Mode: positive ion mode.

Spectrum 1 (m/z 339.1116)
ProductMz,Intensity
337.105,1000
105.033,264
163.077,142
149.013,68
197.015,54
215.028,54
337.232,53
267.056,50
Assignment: [M+Na]+ of C18H18O5; best candidate, uncertain: Diethylene glycol dibenzoate, O=C(OCCOCCOC(=O)c1ccccc1)c1ccccc1. What was isolated is the M+2 isotope of that ion. RT 10 s.

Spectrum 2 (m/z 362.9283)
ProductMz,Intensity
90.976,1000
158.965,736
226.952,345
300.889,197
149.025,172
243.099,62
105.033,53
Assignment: Likely salt cluster ion: C5H5O10Na6+. RT 14 s.

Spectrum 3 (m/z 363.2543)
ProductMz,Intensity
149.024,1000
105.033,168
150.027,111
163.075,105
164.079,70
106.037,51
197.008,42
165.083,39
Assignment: [M+H]+ of C22H34O4; probably Diheptyl phthalate, CCCCCCCOC(=O)c1ccccc1C(=O)OCCCCCCC or a near isomer. Likely class: Benzene and substituted derivatives. RT 30 s.
Fragment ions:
  105.033 C7H5O+
  149.024 C8H5O3+
  163.075 C10H11O2+
Possible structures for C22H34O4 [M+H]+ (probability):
  0.13 Diheptyl phthalate, CCCCCCCOC(=O)c1ccccc1C(=O)OCCCCCCC
  0.08 Hexyl octyl phthalate, CCCCCCCCOC(=O)c1ccccc1C(=O)OCCCCCC
  0.08 1-O-propyl 2-O-undecyl benzene-1,2-dicarboxylate, CCCCCCCCCCCOC(=O)c1ccccc1C(=O)OCCC
  0.07 diheptan-4-yl benzene-1,2-dicarboxylate, CCCC(CCC)OC(=O)c1ccccc1C(=O)OC(CCC)CCC
  0.05 2-tetradecoxycarbonylbenzoic acid, CCCCCCCCCCCCCCOC(=O)c1ccccc1C(=O)O
  0.59 other

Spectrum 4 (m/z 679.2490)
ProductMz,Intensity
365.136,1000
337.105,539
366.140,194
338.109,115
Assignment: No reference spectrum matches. Formula candidates: C29H43O18+ (100% of fragment height). RT 39 s.

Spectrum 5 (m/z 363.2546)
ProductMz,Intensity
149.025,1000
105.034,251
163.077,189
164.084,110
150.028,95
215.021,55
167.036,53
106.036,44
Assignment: Tentatively Diheptyl phthalate, CCCCCCCOC(=O)c1ccccc1C(=O)OCCCCCCC or a related isomer (C22H34O4, [M+H]+). RT 63 s.
Fragment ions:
  105.034 C7H5O+
  149.025 C8H5O3+
  163.077 C10H11O2+
Possible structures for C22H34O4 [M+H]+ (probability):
  0.15 Diheptyl phthalate, CCCCCCCOC(=O)c1ccccc1C(=O)OCCCCCCC
  0.08 Hexyl octyl phthalate, CCCCCCCCOC(=O)c1ccccc1C(=O)OCCCCCC
  0.08 1-O-propyl 2-O-undecyl benzene-1,2-dicarboxylate, CCCCCCCCCCCOC(=O)c1ccccc1C(=O)OCCC
  0.07 diheptan-4-yl benzene-1,2-dicarboxylate, CCCC(CCC)OC(=O)c1ccccc1C(=O)OC(CCC)CCC
  0.05 2-tetradecoxycarbonylbenzoic acid, CCCCCCCCCCCCCCOC(=O)c1ccccc1C(=O)O
  0.57 other

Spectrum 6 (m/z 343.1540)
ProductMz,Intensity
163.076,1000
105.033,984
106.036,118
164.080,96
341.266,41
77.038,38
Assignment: [M+H]+ of C20H22O5; best candidate, uncertain: Di(propylene glycol) dibenzoate, CC(COCC(C)OC(=O)c1ccccc1)OC(=O)c1ccccc1. Likely class: Benzene and substituted derivatives. RT 66 s.
Fragment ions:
  105.033 C7H5O+
  163.076 C10H11O2+
Possible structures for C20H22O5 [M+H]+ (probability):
  0.61 Di(propylene glycol) dibenzoate, CC(COCC(C)OC(=O)c1ccccc1)OC(=O)c1ccccc1
  0.11 2-(2-benzoyloxypropoxy)propyl benzoate, CC(COC(=O)c1ccccc1)OCC(C)OC(=O)c1ccccc1
  0.10 3-(3-benzoyloxypropoxy)propyl benzoate, O=C(OCCCOCCCOC(=O)c1ccccc1)c1ccccc1
  0.09 2-(1-benzoyloxypropan-2-yloxy)propyl benzoate, CC(COC(=O)c1ccccc1)OC(C)COC(=O)c1ccccc1
  0.09 other

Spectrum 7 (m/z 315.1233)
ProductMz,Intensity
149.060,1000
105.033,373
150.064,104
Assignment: [M+H]+ of C18H18O5; best candidate, uncertain: Diethylene glycol dibenzoate, O=C(OCCOCCOC(=O)c1ccccc1)c1ccccc1. RT 68 s.
Fragment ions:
  105.033 C7H5O+
  149.060 C9H9O2+
Possible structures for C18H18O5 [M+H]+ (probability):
  0.56 Diethylene glycol dibenzoate, O=C(OCCOCCOC(=O)c1ccccc1)c1ccccc1
  0.44 other

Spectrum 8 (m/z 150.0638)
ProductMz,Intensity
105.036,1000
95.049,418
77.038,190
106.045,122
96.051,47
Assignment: The ion is C9H9O2+. What was isolated is the M+1 isotope of that ion. RT 72 s.

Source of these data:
Acquired on: maXis
Study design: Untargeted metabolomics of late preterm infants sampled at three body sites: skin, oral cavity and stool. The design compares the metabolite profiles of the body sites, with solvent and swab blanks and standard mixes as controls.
Method: C18 RP-UPLC maXis Impact positive mode
Run type: blank
